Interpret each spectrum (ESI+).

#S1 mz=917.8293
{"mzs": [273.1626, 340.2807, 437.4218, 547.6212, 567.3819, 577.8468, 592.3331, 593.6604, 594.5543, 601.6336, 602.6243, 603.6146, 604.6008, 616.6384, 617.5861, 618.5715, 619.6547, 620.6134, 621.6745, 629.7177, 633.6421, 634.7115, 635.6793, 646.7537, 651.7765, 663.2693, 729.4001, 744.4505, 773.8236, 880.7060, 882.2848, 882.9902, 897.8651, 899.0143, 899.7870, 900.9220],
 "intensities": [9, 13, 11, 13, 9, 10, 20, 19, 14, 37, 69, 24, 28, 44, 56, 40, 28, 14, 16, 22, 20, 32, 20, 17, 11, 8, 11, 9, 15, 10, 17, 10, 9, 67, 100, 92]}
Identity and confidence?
Ion formula probably C57H109N2O6+. A better scan would help confirm this. Retention time: 1691 s.

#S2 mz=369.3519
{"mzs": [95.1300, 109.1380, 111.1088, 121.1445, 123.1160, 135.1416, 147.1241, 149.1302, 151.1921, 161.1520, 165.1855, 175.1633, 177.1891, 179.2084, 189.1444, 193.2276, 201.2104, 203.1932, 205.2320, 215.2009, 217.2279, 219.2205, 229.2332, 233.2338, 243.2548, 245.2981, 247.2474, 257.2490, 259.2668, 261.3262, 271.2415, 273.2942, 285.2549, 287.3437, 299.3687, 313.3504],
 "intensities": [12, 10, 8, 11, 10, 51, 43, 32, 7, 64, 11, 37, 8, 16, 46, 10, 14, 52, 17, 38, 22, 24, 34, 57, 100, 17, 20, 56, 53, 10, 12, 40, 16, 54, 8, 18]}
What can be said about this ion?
The ion is C27H45+. A better scan would help confirm this. Some main peaks are unassigned, so the spectrum may be mixed. Retention time: 1676 s.

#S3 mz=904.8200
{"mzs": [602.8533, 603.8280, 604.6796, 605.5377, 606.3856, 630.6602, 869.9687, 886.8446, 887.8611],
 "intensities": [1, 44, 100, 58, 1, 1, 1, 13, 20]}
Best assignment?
Ion formula probably C57H108NO6+. What was isolated is the M+2 isotope of that ion. Estimated probability 0.59. Retention time: 1690 s.

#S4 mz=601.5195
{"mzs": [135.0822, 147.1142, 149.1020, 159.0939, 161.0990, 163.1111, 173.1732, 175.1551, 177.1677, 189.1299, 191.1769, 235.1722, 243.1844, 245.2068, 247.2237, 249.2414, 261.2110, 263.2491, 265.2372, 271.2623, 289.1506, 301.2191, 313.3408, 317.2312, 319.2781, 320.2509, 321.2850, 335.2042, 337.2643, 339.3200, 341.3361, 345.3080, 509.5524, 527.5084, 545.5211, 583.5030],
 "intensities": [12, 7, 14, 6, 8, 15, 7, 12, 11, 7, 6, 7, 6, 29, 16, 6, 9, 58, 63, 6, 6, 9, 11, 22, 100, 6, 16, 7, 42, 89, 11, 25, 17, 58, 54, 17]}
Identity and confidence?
Ion formula probably C39H69O4+. A better scan would help confirm this. Retention time: 1674 s.

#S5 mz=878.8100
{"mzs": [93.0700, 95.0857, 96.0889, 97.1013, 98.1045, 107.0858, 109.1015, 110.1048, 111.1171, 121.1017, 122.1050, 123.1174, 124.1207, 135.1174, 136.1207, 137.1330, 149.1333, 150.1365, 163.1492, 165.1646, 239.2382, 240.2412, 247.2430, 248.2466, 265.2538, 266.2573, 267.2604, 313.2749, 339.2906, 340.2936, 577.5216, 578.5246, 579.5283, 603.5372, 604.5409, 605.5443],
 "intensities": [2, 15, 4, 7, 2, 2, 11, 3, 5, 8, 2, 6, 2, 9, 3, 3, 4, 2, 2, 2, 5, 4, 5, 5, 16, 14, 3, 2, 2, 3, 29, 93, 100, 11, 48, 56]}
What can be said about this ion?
Ion formula probably C55H106NO6+. What was isolated is the M+2 isotope of that ion. Retention time: 1688 s.

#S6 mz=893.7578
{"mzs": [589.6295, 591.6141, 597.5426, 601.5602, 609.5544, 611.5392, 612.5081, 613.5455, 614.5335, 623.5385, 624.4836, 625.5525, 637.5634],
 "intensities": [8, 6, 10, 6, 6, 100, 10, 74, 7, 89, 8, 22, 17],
 "ann": ["C41H81O+", "", "", "C40H73O3+", "", "", "", "", "", "", "", "C40H74NaO3+", ""]}
What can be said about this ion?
Ion C56H102NaO6+, likely [M+Na]+ of C56H102O6; structure open. Likely class: Glycerolipids. A better scan would help confirm this. Estimated probability 0.89. Retention time: 1682 s.

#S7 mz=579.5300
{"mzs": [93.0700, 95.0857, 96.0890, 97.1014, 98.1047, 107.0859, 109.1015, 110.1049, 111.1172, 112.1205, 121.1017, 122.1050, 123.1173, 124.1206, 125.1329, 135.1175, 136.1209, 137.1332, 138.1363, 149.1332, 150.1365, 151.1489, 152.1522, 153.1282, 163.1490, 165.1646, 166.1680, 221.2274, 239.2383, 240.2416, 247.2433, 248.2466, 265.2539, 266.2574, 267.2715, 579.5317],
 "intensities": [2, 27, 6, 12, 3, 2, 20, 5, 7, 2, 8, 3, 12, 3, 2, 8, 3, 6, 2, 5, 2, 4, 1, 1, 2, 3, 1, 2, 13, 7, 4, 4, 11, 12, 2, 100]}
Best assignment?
By mass alone: 165.1646 C12H21+, 163.1490 C12H19+, 151.1489 C11H19+, 149.1332 C11H17+, 137.1332 C10H17+, 135.1175 C10H15+, 125.1329 C9H17+, 123.1173 C9H15+, 121.1017 C9H13+, 111.1172 C8H15+, 109.1015 C8H13+, 107.0859 C8H11+, 97.1014 C7H13+, 95.0857 C7H11+, 93.0700 C7H9+. Retention time: 1697 s.

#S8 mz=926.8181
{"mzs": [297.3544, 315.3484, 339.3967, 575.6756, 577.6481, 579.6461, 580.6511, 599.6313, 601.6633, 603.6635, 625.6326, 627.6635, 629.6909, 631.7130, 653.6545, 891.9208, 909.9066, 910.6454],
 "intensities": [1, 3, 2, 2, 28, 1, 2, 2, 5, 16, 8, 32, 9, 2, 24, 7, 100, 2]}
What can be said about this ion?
The ion is C59H108NO6+. A better scan would help confirm this. Some main peaks are unassigned, so the spectrum may be mixed. Retention time: 1676 s.

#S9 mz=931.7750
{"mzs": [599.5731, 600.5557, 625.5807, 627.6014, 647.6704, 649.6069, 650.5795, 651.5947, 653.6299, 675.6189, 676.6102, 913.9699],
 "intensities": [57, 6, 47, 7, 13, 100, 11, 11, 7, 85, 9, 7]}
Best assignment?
The ion is C59H104NaO6+. A better scan would help confirm this. Retention time: 1680 s.

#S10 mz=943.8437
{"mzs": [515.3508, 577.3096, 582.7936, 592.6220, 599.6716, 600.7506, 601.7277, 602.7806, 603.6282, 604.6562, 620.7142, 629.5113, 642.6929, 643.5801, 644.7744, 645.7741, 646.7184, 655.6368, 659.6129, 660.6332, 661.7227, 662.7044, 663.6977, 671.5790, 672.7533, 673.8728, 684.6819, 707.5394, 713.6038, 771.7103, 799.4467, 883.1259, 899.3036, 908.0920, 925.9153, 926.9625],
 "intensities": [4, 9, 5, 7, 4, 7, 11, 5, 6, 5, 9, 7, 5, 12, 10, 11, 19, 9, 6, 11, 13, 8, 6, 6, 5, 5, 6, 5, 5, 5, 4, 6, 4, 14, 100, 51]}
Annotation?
Ion formula probably C59H111N2O6+. This ion alone may not settle the call. Retention time: 1696 s.

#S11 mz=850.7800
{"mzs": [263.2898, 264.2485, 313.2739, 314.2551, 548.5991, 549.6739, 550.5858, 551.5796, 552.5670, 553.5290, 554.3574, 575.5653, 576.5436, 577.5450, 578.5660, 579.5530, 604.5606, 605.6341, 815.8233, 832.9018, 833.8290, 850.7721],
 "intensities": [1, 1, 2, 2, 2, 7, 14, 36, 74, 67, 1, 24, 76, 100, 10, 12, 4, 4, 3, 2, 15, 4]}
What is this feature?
Ion formula probably C53H102NO6+. What was isolated is the M+2 isotope of that ion. Estimated probability 0.75. Retention time: 1672 s.

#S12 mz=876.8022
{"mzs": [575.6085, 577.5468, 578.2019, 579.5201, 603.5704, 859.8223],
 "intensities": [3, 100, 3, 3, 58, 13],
 "ann": ["", "", "", "", "C40H75O3+", ""]}
What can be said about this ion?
The ion is C55H106NO6+. Likely class: Glycerolipids. A better scan would help confirm this. Estimated probability 0.96. Retention time: 1694 s.

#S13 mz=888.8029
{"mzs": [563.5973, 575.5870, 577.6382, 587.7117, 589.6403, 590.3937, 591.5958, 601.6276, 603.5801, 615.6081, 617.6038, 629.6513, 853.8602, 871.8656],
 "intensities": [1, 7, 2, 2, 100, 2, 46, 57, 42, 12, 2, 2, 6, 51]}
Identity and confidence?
The ion is C56H106NO6+. Retention time: 1678 s.

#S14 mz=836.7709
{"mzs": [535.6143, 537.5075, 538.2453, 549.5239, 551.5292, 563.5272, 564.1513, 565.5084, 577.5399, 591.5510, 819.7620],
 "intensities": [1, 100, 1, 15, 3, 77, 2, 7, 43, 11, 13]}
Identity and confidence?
The ion is C52H102NO6+. A better scan would help confirm this. Retention time: 1672 s.

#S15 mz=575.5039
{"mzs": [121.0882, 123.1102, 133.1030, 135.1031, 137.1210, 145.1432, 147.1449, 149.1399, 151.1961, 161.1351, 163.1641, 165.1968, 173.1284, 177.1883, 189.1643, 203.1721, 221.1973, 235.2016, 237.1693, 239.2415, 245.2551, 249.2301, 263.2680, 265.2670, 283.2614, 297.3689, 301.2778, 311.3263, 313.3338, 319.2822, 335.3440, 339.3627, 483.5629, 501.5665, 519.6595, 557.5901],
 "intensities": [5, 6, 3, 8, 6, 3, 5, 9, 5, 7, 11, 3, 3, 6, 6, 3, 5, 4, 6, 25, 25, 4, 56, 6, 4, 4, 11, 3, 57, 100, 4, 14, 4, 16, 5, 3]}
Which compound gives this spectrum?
The ion is C37H67O4+. A better scan would help confirm this. Retention time: 1671 s.

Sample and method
Mass spectrometer: LTQ Velos ETD
Sample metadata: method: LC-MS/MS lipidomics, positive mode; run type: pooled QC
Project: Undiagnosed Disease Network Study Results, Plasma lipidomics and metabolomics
